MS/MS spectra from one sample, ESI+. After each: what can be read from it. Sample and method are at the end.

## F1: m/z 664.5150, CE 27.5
strong, over 25%: 529.389; 81.071 [C6H9+]; 67.055 [C5H7+]; 93.071 [C7H9+]; 79.055 [C6H7+]; 95.086 [C7H11+]; 91.055 [C7H7+]; 107.086 [C8H11+]; 69.071 [C5H9+]; 105.070 [C8H9+]; 335.258 | medium, 5 to 25%: 55.055 [C4H7+]; 121.101 [C9H13+]; 133.101 [C10H13+]; 109.102 [C8H13+]; 119.086 [C9H11+]; 131.086 [C10H11+]; 269.174
Call: Best ion formula, uncertain: C39H70NO7+.

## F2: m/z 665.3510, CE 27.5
strong, over 25%: 665.351 [C33H54NaO12+ precursor] | medium, 5 to 25%: 453.210 [C21H34NaO9+] | weak, up to 5%: 81.070 [C6H9+]; 85.029 [C4H5O2+]; 97.029 [C5H5O2+]; 67.055 [C5H7+]; 93.070 [C7H9+]; 61.029 [C2H5O2+]; 79.055 [C6H7+]; 91.040 [C3H7O3+]; 73.029 [C3H5O2+]; 107.050 [C7H7O+]; 91.055 [C7H7+]; 107.086 [C8H11+]; 69.034 [C4H5O+]; 95.086 [C7H11+]; 235.131 [C12H20NaO3+]; 243.085 [C9H16NaO6+]
Call: Likely formula C33H54O12 ([M+Na]+, ion C33H54NaO12+).

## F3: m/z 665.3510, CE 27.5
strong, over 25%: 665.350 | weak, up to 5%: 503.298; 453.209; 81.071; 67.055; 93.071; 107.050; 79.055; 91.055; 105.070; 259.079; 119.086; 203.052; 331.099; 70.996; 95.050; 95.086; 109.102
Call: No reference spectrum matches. No confident formula. By mass alone: 119.086 C9H11+, 109.102 C8H13+, 107.050 C7H7O+, 105.070 C8H9+, 95.086 C7H11+, 95.050 C6H7O+, 93.071 C7H9+, 91.055 C7H7+, 81.071 C6H9+, 67.055 C5H7+. Often a marker: 91.055 (benzyl or tropylium); isomers are possible.

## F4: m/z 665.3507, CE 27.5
strong, over 25%: 665.351 [C33H54NaO12+ precursor] | medium, 5 to 25%: 453.210 [C21H34NaO9+]; 67.055 [C5H7+]; 81.071 [C6H9+]; 93.071 [C7H9+] | weak, up to 5%: 85.029 [C4H5O2+]; 91.055 [C7H7+]; 95.086 [C7H11+]; 107.086 [C8H11+]; 97.029 [C5H5O2+]; 73.029 [C3H5O2+]; 61.029 [C2H5O2+]; 79.055 [C6H7+]; 69.071 [C5H9+]; 69.034 [C4H5O+]; 91.040 [C3H7O3+]; 107.050 [C7H7O+]; 121.101 [C9H13+]
Call: Likely formula C33H54O12 ([M+Na]+, ion C33H54NaO12+).

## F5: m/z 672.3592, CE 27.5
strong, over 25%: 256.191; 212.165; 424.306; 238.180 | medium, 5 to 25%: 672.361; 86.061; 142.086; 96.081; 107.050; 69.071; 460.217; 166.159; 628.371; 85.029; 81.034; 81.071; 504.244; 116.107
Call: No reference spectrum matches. Formula candidates: C33H54NO13+, score 0.62. Assuming C33H54NO13+: assigned ions: 628.371 C32H54NO11+, 504.244 C23H38NO11+, 424.306 C24H42NO5+, 256.191 C14H26NO3+, 238.180 C14H24NO2+, 212.165 C12H22NO2+, 166.159 C11H20N+, 107.050 C7H7O+, 85.029 C4H5O2+, 81.071 C6H9+, 81.034 C5H5O+, 69.071 C5H9+.

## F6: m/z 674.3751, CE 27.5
strong, over 25%: 459.274; 97.102 [C7H13+]; 215.143 [C15H19O+]; 55.055 [C4H7+]; 125.096 [C8H13O+]; 117.070 [C9H9+]; 477.285 [C27H41O7+]; 91.055 [C7H7+]; 67.055 [C5H7+]; 107.050 [C7H7O+]; 79.055 [C6H7+]; 131.086 [C10H11+]; 83.086 [C6H11+]; 105.070 [C8H9+]; 81.071 [C6H9+]; 385.237 | medium, 5 to 25%: 189.112 [C9H17O4+]; 107.086 [C8H11+]
Call: Likely formula C33H52O13 ([M+NH4]+, ion C33H56NO13+).

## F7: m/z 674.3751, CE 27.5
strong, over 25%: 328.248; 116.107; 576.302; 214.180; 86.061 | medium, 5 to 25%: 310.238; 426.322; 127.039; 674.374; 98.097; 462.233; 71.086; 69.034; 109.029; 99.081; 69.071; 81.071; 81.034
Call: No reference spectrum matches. Formula candidates: C33H56NO13+, score 0.60. Assuming C33H56NO13+: assigned ions: 576.302 C27H46NO12+, 426.322 C24H44NO5+, 328.248 C18H34NO4+, 310.238 C18H32NO3+, 214.180 C12H24NO2+, 127.039 C6H7O3+, 109.029 C6H5O2+, 99.081 C6H11O+, 81.071 C6H9+, 81.034 C5H5O+, 71.086 C5H11+, 69.071 C5H9+, 69.034 C4H5O+.

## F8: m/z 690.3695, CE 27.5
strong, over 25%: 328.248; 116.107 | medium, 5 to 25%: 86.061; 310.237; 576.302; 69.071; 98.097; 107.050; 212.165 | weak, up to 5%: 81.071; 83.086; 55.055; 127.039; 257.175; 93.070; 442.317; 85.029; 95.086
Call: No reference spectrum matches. Formula candidates: C33H56NO14+, score 0.75. Assuming C33H56NO14+: fragment formulas: 576.302 C27H46NO12+, 328.248 C18H34NO4+, 212.165 C12H22NO2+, 127.039 C6H7O3+, 107.050 C7H7O+, 83.086 C6H11+, 81.071 C6H9+, 69.071 C5H9+, 55.055 C4H7+.

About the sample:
Source given for the study: Bletilla striata
MS platform: Q Exactive
Data set: Reference metabolome of Bletilla striata, several tissues, redundant spectra removed
